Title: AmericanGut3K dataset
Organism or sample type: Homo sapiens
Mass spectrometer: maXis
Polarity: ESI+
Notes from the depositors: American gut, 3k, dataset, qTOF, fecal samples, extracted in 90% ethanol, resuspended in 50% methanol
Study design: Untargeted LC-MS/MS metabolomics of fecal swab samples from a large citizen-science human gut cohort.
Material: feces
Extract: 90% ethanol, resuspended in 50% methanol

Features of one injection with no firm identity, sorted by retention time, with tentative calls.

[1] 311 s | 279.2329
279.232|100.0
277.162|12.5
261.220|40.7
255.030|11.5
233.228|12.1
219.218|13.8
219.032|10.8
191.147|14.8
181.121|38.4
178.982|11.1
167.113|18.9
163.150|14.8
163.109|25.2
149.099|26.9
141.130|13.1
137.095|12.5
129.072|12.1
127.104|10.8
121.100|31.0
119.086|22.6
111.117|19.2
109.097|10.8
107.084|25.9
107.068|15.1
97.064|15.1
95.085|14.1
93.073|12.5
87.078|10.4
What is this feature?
Ion formula C18H31O2+; adduct and structure open.

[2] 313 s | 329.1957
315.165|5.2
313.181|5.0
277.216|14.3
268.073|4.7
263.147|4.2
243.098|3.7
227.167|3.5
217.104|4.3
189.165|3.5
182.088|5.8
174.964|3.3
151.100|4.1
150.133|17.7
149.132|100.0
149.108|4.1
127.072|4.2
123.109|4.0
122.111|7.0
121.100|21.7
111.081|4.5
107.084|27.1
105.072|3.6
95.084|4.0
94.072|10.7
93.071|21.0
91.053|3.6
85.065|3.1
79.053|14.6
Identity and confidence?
Ion C17H29O6+, likely [M+H]+ of C17H28O6; structure open. This scan alone may not settle the call.
Annotated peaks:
- 93.071 C7H9+
- 111.081 C7H11O+
- 149.132 C11H17+ loss of C6H12O6
- 263.147 C12H23O6+ loss of C5H6

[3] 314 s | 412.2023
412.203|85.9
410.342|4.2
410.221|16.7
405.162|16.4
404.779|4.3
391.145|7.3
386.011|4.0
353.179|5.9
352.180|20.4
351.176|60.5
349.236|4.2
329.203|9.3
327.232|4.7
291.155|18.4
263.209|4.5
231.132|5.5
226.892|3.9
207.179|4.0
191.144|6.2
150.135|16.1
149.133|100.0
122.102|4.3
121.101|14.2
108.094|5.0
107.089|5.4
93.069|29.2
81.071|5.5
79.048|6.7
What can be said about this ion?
Ion C19H32NaO8+, likely [M+Na]+ of C19H32O8; structure open. Likely class: Carboxylic acids and derivatives. What was isolated is the M+1 isotope of that ion.

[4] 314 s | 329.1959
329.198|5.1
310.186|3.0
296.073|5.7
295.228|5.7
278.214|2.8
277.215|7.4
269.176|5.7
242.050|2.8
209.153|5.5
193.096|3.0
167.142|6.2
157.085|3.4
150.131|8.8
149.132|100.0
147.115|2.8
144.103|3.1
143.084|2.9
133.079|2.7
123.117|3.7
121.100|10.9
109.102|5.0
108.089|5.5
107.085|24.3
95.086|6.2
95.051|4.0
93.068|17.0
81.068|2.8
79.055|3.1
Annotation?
Ion C17H29O6+, likely [M+H]+ of C17H28O6; structure open. This scan alone may not settle the call.
Annotated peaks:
- 95.086 C7H11+
- 107.085 C8H11+
- 149.132 C11H17+ loss of C6H12O6
- 167.142 C11H19O+ loss of C6H10O5
- 209.153 C13H21O2+ loss of C4H8O4
- 329.198 C17H29O6+ precursor

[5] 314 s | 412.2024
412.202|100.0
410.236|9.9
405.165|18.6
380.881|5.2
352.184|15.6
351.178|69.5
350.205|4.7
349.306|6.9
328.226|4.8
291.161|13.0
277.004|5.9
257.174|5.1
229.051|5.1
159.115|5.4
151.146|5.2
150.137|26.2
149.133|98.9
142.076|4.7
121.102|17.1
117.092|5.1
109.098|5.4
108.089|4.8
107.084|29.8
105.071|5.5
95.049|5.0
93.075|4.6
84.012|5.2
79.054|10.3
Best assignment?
Best ion formula, uncertain: C19H32NaO8+. What was isolated is the M+1 isotope of that ion.

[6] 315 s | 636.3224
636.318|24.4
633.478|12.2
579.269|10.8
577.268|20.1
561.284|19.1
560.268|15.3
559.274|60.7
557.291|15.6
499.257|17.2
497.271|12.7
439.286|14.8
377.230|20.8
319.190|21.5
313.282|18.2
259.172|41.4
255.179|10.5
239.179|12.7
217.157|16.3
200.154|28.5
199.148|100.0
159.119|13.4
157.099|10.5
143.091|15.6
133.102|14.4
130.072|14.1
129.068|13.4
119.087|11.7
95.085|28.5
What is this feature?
Low-mass fragments fit 95.085 C7H11+. Formula: undetermined. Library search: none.

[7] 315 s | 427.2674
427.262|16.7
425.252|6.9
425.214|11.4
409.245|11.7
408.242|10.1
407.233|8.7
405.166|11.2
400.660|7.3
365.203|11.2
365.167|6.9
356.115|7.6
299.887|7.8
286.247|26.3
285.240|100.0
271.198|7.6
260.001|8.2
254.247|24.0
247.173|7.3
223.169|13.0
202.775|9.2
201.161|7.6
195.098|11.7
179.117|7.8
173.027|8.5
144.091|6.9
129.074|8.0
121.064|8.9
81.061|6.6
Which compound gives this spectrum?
Formula: undetermined. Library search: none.

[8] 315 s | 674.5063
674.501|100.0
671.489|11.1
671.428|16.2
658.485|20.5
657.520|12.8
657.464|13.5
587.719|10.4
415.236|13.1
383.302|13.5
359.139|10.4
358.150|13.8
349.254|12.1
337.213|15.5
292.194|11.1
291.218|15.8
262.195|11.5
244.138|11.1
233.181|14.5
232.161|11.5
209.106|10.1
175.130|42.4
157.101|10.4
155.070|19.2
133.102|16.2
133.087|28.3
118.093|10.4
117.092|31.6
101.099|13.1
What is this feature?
Ion formula C33H72NO12+; adduct and structure open. This scan alone may not settle the call.

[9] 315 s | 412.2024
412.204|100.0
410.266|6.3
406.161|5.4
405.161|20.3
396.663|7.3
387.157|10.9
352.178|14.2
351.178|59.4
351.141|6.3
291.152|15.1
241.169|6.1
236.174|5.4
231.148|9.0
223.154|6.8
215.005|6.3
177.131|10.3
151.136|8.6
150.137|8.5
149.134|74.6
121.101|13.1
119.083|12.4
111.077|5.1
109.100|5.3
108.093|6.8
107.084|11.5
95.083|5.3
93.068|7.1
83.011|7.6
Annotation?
Best ion formula, uncertain: C19H32NaO8+. What was isolated is the M+1 isotope of that ion.

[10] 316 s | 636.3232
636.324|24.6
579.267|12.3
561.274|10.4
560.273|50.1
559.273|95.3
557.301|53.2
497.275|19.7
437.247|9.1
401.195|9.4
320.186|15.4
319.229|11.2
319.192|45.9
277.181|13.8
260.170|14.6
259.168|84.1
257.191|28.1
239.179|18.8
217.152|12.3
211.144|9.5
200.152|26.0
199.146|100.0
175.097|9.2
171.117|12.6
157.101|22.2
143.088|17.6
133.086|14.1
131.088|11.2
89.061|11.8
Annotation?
Low-mass fragments fit 171.117 C13H15+, 157.101 C12H13+. Formula: undetermined. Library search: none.

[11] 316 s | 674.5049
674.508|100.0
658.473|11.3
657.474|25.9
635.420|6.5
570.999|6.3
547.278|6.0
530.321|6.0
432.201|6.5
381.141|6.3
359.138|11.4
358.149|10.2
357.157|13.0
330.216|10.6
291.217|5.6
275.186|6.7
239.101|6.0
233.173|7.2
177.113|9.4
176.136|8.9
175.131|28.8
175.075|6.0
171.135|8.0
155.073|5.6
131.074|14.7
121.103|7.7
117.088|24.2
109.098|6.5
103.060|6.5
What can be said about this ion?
Ion formula C33H72NO12+; adduct and structure open. This scan alone may not settle the call.

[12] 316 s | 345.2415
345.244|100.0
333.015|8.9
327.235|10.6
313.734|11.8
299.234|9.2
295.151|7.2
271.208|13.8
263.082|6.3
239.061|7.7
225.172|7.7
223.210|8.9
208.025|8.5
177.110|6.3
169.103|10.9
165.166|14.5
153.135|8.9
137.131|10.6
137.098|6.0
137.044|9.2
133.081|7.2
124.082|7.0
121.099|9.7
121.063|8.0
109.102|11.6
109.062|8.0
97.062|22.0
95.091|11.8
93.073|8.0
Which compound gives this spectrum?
Best ion formula, uncertain: C22H33O3+.

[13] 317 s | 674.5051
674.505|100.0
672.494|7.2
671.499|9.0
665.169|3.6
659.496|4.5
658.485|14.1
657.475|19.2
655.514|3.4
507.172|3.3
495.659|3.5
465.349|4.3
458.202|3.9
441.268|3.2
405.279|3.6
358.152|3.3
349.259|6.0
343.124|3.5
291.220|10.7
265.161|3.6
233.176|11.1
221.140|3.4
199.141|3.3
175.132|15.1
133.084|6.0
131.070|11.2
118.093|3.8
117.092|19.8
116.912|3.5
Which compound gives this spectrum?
Ion formula C33H72NO12+; adduct and structure open. This scan alone may not settle the call.

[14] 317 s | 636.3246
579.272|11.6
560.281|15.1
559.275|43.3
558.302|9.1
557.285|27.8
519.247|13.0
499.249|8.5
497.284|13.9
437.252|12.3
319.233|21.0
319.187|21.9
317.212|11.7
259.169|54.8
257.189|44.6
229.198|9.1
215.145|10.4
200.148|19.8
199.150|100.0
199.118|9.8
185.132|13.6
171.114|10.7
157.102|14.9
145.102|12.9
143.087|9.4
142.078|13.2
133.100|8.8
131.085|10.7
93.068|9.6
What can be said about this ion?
Low-mass fragments fit 145.102 C11H13+, 131.085 C10H11+. Formula: undetermined. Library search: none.

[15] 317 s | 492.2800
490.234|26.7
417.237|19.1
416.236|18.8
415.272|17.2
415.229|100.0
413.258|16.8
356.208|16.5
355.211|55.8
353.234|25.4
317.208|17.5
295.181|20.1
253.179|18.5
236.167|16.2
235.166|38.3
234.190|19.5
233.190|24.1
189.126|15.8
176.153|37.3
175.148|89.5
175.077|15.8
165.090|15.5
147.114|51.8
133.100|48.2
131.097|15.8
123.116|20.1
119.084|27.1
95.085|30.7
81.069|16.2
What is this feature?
Ion formula C23H42NO10+; adduct and structure open. This scan alone may not settle the call.

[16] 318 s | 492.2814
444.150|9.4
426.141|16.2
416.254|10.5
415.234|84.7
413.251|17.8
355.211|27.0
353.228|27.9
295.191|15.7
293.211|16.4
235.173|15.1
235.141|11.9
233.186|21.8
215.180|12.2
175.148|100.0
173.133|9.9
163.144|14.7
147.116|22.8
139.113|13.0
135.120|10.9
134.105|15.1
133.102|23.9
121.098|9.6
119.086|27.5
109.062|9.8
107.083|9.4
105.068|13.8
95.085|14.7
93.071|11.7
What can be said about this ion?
Ion C23H42NO10+, likely [M+NH4]+ of C23H38O10; structure open. This scan alone may not settle the call.
Annotated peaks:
- 93.071 C7H9+
- 95.085 C7H11+
- 119.086 C9H11+
- 147.116 C11H15+
- 173.133 C13H17+
- 175.148 C13H19+
- 215.180 C16H23+
- 293.211 C18H29O3+ loss of C5H13NO7
- 295.191 C17H27O4+ loss of C6H15NO6
- 355.211 C19H31O6+ loss of C4H11NO4
- 413.251 C22H37O7+ loss of CH5NO3
- 415.234 C21H35O8+ loss of C2H7NO2

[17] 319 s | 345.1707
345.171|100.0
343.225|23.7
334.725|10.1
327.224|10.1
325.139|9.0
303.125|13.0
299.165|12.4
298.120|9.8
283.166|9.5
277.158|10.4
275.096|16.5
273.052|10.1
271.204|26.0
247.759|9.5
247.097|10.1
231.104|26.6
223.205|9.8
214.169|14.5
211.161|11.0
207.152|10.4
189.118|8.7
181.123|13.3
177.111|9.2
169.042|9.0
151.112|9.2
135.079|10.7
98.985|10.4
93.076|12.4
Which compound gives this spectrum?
Best ion formula, uncertain: C20H25O5+. This spectrum alone may not be enough to confirm it. Some main peaks are unassigned, so the spectrum may be mixed.

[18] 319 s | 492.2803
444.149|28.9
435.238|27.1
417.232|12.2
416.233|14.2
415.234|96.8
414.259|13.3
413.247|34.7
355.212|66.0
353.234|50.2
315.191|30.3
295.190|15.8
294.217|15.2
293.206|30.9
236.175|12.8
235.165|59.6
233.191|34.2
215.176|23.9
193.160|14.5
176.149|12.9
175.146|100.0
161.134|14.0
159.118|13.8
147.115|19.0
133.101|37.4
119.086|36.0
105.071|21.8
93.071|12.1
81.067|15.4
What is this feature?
Best ion formula, uncertain: C23H42NO10+. This scan alone may not settle the call.

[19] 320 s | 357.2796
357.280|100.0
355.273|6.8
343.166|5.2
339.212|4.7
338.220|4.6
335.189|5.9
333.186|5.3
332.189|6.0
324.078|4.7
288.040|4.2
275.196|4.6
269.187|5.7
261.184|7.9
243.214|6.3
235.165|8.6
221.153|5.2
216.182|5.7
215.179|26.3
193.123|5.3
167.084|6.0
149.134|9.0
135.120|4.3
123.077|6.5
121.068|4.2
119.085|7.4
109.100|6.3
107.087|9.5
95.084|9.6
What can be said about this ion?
Best ion formula, uncertain: C24H37O2+. This scan alone may not settle the call.
